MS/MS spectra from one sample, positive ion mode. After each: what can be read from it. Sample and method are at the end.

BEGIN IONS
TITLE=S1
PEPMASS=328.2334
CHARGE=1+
84.0810 3
87.0442 3
89.0599 88 C4H9O2+
95.0605 5
107.0704 3
112.0870 3
128.0708 3
133.0861 67
177.1125 24 C8H17O4+ (C6H17NO3 lost)
195.1232 5 C8H19O5+ (C6H15NO2 lost)
196.1448 14
239.1497 5 C10H23O6+ (C4H11NO lost)
283.1757 100 C12H27O7+ (C2H7N lost)
328.2318 4 C14H34NO7+ precursor
END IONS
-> [M+NH4]+ of C14H30O7; best candidate, uncertain: CCOCCOCCOCCOCCOCCOCCO. Estimated probability 0.61. It comes off at 2.4 min.
Candidates for C14H30O7 [M+NH4]+, with the chance of each: CCOCCOCCOCCOCCOCCOCCO: 61%; not listed: 39%

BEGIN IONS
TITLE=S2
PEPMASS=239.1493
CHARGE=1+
89.0599 100 C4H9O2+ (piece *CCOCCO)
107.0704 3
117.0547 2
133.0861 41
134.0964 4
147.0807 3
151.0970 4
177.1132 3
179.1189 3
193.1356 3
195.1246 2
207.1130 2
221.0934 3
221.1315 4
END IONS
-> Likely pentaethylene glycol, OCCOCCOCCOCCOCCO (C10H22O6, [M+H]+). Estimated probability 0.82. It comes off at 2.6 min.
Candidates for C10H22O6 [M+H]+, with the chance of each: pentaethylene glycol, OCCOCCOCCOCCOCCO: 82%; not listed: 18%

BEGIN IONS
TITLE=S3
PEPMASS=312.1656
84.0811 34
87.0443 55 C4H7O2+
89.0599 36 C4H9O2+
101.0600 88 C5H9O2+
103.0391 77 C4H7O3+
115.0754 32 C6H11O2+ (C6H15NO6 lost)
117.0549 94 C5H9O3+ (C7H17NO5 lost)
118.0864 84
193.0499 100
195.0650 55 C10H11O4+ (C2H15NO4 lost)
221.1021 55 C9H17O6+ (C3H9NO2 lost)
267.1436 57 C11H23O7+ (CH3NO lost)
294.0988 37
294.1374 43
END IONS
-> Ion formula C12H26NO8+; adduct and structure open. Likely class: Carboxylic acids and derivatives. A better scan would help confirm this. Estimated probability 0.96. It comes off at 2.6 min.

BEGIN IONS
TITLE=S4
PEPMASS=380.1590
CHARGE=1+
87.0442 1
89.0599 66 C4H9O2+
107.0704 1
133.0861 46
151.0968 1
177.1124 17 C8H17O4+
195.1230 3
221.1388 1
239.1493 3
283.1756 100 C12H27O7+ (H3NO3S lost)
300.2019 3
END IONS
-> [M+NH4]+ of C12H26O10S; best candidate, uncertain: O=S(=O)(O)OCCOCCOCCOCCOCCOCCO. Likely class: Organic sulfuric acids and derivatives. Estimated probability 0.63. It comes off at 2.4 min.
Candidates for C12H26O10S [M+NH4]+, with the chance of each: O=S(=O)(O)OCCOCCOCCOCCOCCOCCO: 63%; not listed: 37%

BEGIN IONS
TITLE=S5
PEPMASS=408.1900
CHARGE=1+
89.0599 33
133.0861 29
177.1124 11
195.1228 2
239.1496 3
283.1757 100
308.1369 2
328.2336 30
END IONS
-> Neutral losses: SO3 to 328.2336. Fragments with one fitting formula: 89.0599 C4H9O2+. Possible markers: 89.0599 (polyethylene glycol unit). It comes off at 2.4 min.

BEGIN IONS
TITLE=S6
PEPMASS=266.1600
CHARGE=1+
87.0442 3 C4H7O2+ (C7H17NO4 lost)
88.0760 12 C4H10NO+ (C7H14O5 lost)
91.0542 3 C7H7+ (C4H17NO6 lost)
101.0598 4 C5H9O2+ (C6H15NO4 lost)
115.0756 2 C6H11O2+ (C5H13NO4 lost)
117.0548 11 C5H9O3+ (C6H15NO3 lost)
192.0650 3
220.0604 4
220.0958 4
220.1310 2
223.1178 3 C9H19O6+ (C2H5N lost)
248.0899 5
248.1279 6
266.1606 100 C11H24NO6+ precursor
END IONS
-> Best ion formula, uncertain: C11H24NO6+. Estimated probability 0.56. It comes off at 2.4 min.

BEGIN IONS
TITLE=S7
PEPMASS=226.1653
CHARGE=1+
89.0598 47 C4H9O2+ (C5H15NO3 lost)
103.0754 100 C5H11O2+ (piece *CCOCCOC)
121.0860 4
133.0860 29
147.1017 12 C7H15O3+ (piece *CCOCCOCCOC)
165.1123 4 C7H17O4+ (C2H7NO lost)
177.1123 4
209.1385 55 C9H21O5+ (NH3 lost)
END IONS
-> Likely COCCOCCOCCOCCO (C9H20O5, [M+NH4]+). Estimated probability 0.81. It comes off at 2.7 min.
Candidates for C9H20O5 [M+NH4]+, with the chance of each: COCCOCCOCCOCCO: 81%; not listed: 19%

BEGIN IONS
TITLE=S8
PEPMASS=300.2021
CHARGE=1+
87.0442 2
89.0598 100 C4H9O2+ (piece *CCOCCO)
107.0704 3
133.0860 58
151.0966 1
177.1123 16
195.1229 3
239.1492 3
283.1755 39 C12H27O7+ (NH3 lost)
END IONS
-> Likely Hexaethylene glycol, OCCOCCOCCOCCOCCOCCO (C12H26O7, [M+NH4]+). Estimated probability 0.77. It comes off at 2.7 min.
Candidates for C12H26O7 [M+NH4]+, with the chance of each: Hexaethylene glycol, OCCOCCOCCOCCOCCOCCO: 77%; not listed: 23%

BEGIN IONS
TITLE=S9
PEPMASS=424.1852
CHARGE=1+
87.0442 3
89.0599 87 C4H9O2+
107.0705 2
133.0861 72
177.1124 21 C8H17O4+
195.1232 1
221.1387 4
239.1492 4 C10H23O6+ (C4H11NO5S lost)
283.1756 4
327.2019 100 C14H31O8+ (H3NO3S lost)
344.2285 7
END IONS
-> [M+NH4]+ of C14H30O11S; best candidate, uncertain: O=S(=O)(O)OCCOCCOCCOCCOCCOCCOCCO. Estimated probability 0.69. It comes off at 2.7 min.
Candidates for C14H30O11S [M+NH4]+, with the chance of each: O=S(=O)(O)OCCOCCOCCOCCOCCOCCOCCO: 69%; not listed: 31%

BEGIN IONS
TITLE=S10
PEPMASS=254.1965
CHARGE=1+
89.0599 23 C4H9O2+ (C7H19NO3 lost)
103.0755 52 C5H11O2+ (C6H17NO3 lost)
121.0860 2
133.0861 18
147.1017 9
165.1124 3
177.0547 2
177.1126 3
208.0970 2
209.1387 100 C9H21O5+ (C2H7N lost)
212.0925 2
236.0908 3
236.1278 2
254.1966 16 C11H28NO5+ precursor
END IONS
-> Ion C11H28NO5+, likely [M+NH4]+ of C11H24O5; structure open. Estimated probability 0.78. It comes off at 2.7 min.
Candidates for C11H24O5 [M+NH4]+, with the chance of each: 1-[2-[2-(2-ethoxyethoxy)ethoxy]ethoxy]-2-methoxyethane, CCOCCOCCOCCOCCOC: 21%; not listed: 79%

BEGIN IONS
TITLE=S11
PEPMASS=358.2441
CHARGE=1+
83.0494 12 C5H7O+
87.0443 10 C4H7O2+
89.0599 92 C4H9O2+
101.0599 79 C5H9O2+
103.0391 9 C4H7O3+
107.0705 6 C4H11O3+
127.0755 10 C7H11O2+
133.0862 45
145.0862 53 C7H13O3+
151.0967 14 C6H15O4+
163.0970 15 C7H15O4+ (C8H21NO4 lost)
207.1232 18
269.1597 6 C11H25O7+ (C4H11NO lost)
313.1862 100 C13H29O8+ (C2H7N lost)
END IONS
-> Ion C15H36NO8+, likely [M+NH4]+ of C15H32O8; structure open. Estimated probability 0.82. It comes off at 2.6 min.

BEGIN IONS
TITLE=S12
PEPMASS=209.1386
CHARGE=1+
75.0444 33 C3H7O2+ (C6H14O3 lost)
87.0443 6 C4H7O2+ (C5H14O3 lost)
89.0058 9
89.0599 100 C4H9O2+ (C5H12O3 lost)
96.0445 7
97.0650 9 C6H9O+ (C3H12O4 lost)
103.0755 13 C5H11O2+ (C4H10O3 lost)
115.0755 14 C6H11O2+ (C3H10O3 lost)
117.0548 10
133.0861 46
151.0968 11 C6H15O4+ (C3H6O lost)
177.1029 6
191.1191 9
192.1022 9
END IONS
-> Ion C9H21O5+, likely [M+H]+ of C9H20O5; structure open. Estimated probability 0.85. It comes off at 2.5 min.

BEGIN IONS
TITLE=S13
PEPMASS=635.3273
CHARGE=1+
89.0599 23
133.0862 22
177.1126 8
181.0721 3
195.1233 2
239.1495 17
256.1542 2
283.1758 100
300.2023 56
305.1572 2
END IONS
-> Fragments with one fitting formula: 89.0599 C4H9O2+. Possible markers: 89.0599 (polyethylene glycol unit). It comes off at 2.5 min.

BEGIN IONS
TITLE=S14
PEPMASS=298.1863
87.0443 39 C4H7O2+
89.0599 31 C4H9O2+
103.0391 62 C4H7O3+ (C8H21NO4 lost)
121.0861 26 C5H13O3+ (C7H15NO4 lost)
128.0709 12
131.0705 24 C6H11O3+ (C6H17NO4 lost)
132.1025 14
133.0862 44
136.0620 100
207.1232 36 C9H19O5+ (C3H9NO2 lost)
235.1180 25 C10H19O6+ (C2H9NO lost)
253.1290 79 C10H21O7+ (C2H7N lost)
280.0840 13
280.1609 21
END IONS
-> Ion C12H28NO7+, likely [M+NH4]+ of C12H24O7; structure open. A better scan would help confirm this. Estimated probability 0.74. It comes off at 2.4 min.
Candidates for C12H24O7 [M+NH4]+, with the chance of each: CCOC(=O)COCCOCCOCCOCCO: 21%; not listed: 79%

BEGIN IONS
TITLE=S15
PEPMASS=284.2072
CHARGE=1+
87.0443 18 C4H7O2+ (C8H23NO4 lost)
89.0599 69 C4H9O2+ (C8H21NO4 lost)
103.0392 79 C4H7O3+ (C8H23NO3 lost)
103.0755 26 C5H11O2+ (C7H19NO4 lost)
117.0549 35 C5H9O3+ (C7H21NO3 lost)
119.0706 11 C5H11O3+ (C7H19NO3 lost)
133.0862 62
147.0655 13 C6H11O4+ (C6H19NO2 lost)
177.1127 10
191.0916 8
196.0462 13
221.1024 37
239.1495 100 C10H23O6+ (C2H7N lost)
242.0517 8
END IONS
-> Ion C12H30NO6+, likely [M+NH4]+ of C12H26O6; structure open. Estimated probability 0.89. It comes off at 2.5 min.

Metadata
Source given for the study: environmental samples
MS platform: Q Exactive
Sample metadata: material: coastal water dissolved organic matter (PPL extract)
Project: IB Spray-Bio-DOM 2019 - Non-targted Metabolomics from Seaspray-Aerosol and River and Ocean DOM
